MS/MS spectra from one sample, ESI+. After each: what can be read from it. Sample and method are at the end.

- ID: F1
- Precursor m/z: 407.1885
407.1886[100] C16H32NaO10+ (precursor)
349.1843[35] C14H30NaO8+ loss of C2H2O2
350.1846[6]
131.0024[3]
309.9489[2]
END
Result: Ion formula probably C16H32NaO10+. (p = 0.83). It comes off at 149 s.

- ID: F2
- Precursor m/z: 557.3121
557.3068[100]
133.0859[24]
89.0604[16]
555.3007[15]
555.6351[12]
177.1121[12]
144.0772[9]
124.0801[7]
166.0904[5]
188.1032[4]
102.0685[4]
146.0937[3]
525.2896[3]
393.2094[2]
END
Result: Low-mass fragments fit 133.0859 C6H13O3+, 89.0604 C4H9O2+. Formula: undetermined. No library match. It comes off at 178 s.

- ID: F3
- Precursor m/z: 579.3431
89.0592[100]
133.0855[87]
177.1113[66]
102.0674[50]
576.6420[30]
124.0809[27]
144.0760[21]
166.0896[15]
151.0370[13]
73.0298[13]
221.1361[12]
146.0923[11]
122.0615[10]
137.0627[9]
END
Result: Low-mass fragments fit 146.0923 C5H12N3O2+, 89.0592 C4H9O2+. Formula: undetermined. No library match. It comes off at 180 s.

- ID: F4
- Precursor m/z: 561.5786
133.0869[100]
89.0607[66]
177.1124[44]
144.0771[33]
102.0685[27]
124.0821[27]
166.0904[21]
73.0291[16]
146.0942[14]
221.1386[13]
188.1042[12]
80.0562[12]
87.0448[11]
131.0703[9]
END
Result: Low-mass fragments fit 144.0771 C5H10N3O2+, 131.0703 C6H11O3+, 87.0448 C4H7O2+, 73.0291 C3H5O2+. Formula: undetermined. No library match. It comes off at 185 s.

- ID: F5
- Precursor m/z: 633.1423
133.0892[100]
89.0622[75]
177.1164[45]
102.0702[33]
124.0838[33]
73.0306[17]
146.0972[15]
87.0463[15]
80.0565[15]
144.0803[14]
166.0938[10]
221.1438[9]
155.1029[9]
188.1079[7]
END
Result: Low-mass fragments fit 146.0972 C10H12N+, 144.0803 C10H10N+. Formula: undetermined. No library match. It comes off at 188 s.

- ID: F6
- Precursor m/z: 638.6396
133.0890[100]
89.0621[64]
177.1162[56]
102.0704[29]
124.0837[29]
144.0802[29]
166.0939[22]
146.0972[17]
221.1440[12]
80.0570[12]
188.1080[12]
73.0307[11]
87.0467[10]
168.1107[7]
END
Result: Low-mass fragments fit 146.0972 C10H12N+, 144.0802 C10H10N+. Formula: undetermined. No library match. It comes off at 188 s.

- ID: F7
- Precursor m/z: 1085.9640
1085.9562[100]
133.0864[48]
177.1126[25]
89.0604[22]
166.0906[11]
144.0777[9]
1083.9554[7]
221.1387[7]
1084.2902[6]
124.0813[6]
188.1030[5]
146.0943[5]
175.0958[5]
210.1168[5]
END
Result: Low-mass fragments fit 133.0864 C6H13O3+, 89.0604 C4H9O2+. Formula: undetermined. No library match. It comes off at 195 s.

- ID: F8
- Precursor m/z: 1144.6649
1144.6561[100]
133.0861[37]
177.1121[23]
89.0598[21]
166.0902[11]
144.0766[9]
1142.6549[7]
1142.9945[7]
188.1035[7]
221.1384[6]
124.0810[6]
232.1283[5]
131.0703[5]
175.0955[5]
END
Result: Low-mass fragments fit 144.0766 C5H10N3O2+, 133.0861 C6H13O3+, 131.0703 C6H11O3+, 89.0598 C4H9O2+. Formula: undetermined. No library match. It comes off at 197 s.

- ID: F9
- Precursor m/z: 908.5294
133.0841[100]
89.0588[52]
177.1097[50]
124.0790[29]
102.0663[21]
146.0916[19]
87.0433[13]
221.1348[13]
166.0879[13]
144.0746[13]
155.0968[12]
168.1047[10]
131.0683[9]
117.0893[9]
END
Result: Low-mass fragments fit 102.0663 C3H8N3O+. Formula: undetermined. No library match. It comes off at 197 s.

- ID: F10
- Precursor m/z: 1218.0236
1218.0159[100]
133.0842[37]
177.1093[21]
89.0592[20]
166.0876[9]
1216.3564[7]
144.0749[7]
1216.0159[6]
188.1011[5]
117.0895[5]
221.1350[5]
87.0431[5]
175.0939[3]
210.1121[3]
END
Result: Low-mass fragments fit 89.0592 C4H9O2+. Formula: undetermined. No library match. It comes off at 198 s.

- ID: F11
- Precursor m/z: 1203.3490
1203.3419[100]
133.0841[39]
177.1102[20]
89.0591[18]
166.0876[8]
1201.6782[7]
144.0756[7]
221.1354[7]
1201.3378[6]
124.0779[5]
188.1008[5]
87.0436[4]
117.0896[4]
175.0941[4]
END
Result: Low-mass fragments fit 89.0591 C4H9O2+, 87.0436 C4H7O2+. Formula: undetermined. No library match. It comes off at 198 s.

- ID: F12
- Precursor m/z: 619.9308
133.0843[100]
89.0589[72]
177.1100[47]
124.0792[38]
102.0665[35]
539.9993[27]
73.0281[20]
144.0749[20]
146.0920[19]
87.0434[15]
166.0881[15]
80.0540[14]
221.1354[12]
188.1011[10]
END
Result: Low-mass fragments fit 146.0920 C5H12N3O2+, 102.0665 C3H8N3O+, 73.0281 C3H5O2+. Formula: undetermined. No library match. It comes off at 202 s.

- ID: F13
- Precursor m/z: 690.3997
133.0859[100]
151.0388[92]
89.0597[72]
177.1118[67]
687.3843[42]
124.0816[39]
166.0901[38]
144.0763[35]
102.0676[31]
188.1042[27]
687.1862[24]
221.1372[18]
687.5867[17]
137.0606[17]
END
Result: Low-mass fragments fit 144.0763 C5H10N3O2+, 133.0859 C6H13O3+, 89.0597 C4H9O2+. Formula: undetermined. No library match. It comes off at 207 s.

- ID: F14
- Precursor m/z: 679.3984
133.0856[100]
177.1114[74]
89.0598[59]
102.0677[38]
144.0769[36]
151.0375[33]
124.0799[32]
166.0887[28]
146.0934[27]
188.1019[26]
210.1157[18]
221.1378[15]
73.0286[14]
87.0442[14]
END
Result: Low-mass fragments fit 144.0769 C5H10N3O2+, 89.0598 C4H9O2+, 87.0442 C4H7O2+, 73.0286 C3H5O2+. Formula: undetermined. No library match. It comes off at 214 s.

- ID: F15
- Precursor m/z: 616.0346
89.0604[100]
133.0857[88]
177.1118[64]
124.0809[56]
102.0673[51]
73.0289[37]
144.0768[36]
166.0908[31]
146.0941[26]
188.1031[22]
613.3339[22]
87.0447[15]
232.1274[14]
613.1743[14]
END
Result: Low-mass fragments fit 144.0768 C5H10N3O2+, 89.0604 C4H9O2+, 87.0447 C4H7O2+, 73.0289 C3H5O2+. Formula: undetermined. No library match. It comes off at 216 s.

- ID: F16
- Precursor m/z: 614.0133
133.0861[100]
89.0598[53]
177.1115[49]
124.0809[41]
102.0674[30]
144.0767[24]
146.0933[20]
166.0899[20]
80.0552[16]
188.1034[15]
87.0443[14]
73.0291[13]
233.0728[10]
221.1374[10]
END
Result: Low-mass fragments fit 144.0767 C5H10N3O2+, 133.0861 C6H13O3+, 89.0598 C4H9O2+, 87.0443 C4H7O2+, 73.0291 C3H5O2+. Formula: undetermined. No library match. It comes off at 216 s.

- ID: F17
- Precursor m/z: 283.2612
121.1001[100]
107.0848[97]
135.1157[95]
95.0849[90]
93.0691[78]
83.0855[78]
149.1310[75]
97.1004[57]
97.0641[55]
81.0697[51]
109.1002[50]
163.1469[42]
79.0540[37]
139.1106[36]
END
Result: Low-mass fragments fit 83.0855 C6H11+, 81.0697 C6H9+, 79.0540 C6H7+. Formula: undetermined. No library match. It comes off at 333 s.

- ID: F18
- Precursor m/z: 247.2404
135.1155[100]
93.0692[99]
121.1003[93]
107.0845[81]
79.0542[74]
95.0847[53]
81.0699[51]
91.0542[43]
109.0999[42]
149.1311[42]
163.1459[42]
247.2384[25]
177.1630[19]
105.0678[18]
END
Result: Low-mass fragments fit 91.0542 C7H7+, 81.0699 C6H9+, 79.0542 C6H7+. Formula: undetermined. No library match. It comes off at 334 s.

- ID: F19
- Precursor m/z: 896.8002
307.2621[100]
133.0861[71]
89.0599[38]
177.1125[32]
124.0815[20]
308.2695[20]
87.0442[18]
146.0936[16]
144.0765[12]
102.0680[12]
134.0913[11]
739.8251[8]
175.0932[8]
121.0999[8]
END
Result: Low-mass fragments fit 144.0765 C5H10N3O2+, 133.0861 C6H13O3+, 89.0599 C4H9O2+, 87.0442 C4H7O2+. Formula: undetermined. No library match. It comes off at 345 s.

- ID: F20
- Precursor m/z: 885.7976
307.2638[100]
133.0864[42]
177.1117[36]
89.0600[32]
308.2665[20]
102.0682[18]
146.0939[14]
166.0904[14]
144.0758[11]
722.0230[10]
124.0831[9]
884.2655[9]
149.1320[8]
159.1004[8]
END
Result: Low-mass fragments fit 149.1320 C11H17+, 133.0864 C6H13O3+, 89.0600 C4H9O2+. Formula: undetermined. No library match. It comes off at 345 s.

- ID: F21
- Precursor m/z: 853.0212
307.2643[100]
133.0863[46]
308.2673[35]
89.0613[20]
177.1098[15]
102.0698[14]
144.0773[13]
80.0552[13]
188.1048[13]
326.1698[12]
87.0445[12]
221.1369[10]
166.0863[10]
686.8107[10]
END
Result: Low-mass fragments fit 133.0863 C6H13O3+, 87.0445 C4H7O2+. Formula: undetermined. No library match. It comes off at 347 s.

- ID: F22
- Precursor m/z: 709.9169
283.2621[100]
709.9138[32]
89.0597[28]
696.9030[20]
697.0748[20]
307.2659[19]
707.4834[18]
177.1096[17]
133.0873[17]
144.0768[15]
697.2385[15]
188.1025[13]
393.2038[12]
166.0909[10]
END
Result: Low-mass fragments fit 144.0768 C5H10N3O2+, 89.0597 C4H9O2+. Formula: undetermined. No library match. It comes off at 353 s.

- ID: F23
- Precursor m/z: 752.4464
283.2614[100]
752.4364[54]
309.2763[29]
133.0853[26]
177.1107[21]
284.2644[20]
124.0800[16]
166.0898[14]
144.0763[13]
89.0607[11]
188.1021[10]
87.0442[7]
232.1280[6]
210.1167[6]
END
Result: Low-mass fragments fit 144.0763 C5H10N3O2+, 87.0442 C4H7O2+. Formula: undetermined. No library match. It comes off at 356 s.

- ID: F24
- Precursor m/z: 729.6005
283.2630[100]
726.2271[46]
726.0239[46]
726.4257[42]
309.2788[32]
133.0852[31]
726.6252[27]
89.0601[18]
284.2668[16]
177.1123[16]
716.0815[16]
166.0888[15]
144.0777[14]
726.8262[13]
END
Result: Low-mass fragments fit 89.0601 C4H9O2+. Formula: undetermined. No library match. It comes off at 358 s.

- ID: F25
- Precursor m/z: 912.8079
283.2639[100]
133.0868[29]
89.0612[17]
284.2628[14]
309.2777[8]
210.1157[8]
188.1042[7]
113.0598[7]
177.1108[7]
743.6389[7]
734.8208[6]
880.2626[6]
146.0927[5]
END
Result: Low-mass fragments fit 146.0927 C5H12N3O2+, 113.0598 C6H9O2+. Formula: undetermined. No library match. It comes off at 358 s.

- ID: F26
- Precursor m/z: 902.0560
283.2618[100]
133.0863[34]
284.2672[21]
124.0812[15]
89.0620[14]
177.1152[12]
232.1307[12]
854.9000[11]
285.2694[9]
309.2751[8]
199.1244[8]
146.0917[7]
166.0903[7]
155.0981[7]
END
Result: Low-mass fragments fit 133.0863 C6H13O3+. Formula: undetermined. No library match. It comes off at 358 s.

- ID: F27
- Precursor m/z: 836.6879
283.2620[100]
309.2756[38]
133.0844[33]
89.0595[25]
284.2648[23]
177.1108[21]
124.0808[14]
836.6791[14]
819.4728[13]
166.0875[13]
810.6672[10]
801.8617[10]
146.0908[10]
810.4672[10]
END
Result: Low-mass fragments fit 89.0595 C4H9O2+. Formula: undetermined. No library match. It comes off at 360 s.

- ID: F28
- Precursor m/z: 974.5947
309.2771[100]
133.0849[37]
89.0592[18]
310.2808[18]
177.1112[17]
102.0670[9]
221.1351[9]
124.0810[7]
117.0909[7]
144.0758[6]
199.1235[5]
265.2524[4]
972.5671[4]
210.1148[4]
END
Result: Low-mass fragments fit 117.0909 C6H13O2+, 89.0592 C4H9O2+. Formula: undetermined. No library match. It comes off at 362 s.

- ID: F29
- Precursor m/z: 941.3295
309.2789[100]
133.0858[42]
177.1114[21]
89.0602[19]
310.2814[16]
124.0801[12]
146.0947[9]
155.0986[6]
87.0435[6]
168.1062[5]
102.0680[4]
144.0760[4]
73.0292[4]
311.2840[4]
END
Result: Low-mass fragments fit 133.0858 C6H13O3+, 89.0602 C4H9O2+, 87.0435 C4H7O2+. Formula: undetermined. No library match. It comes off at 363 s.
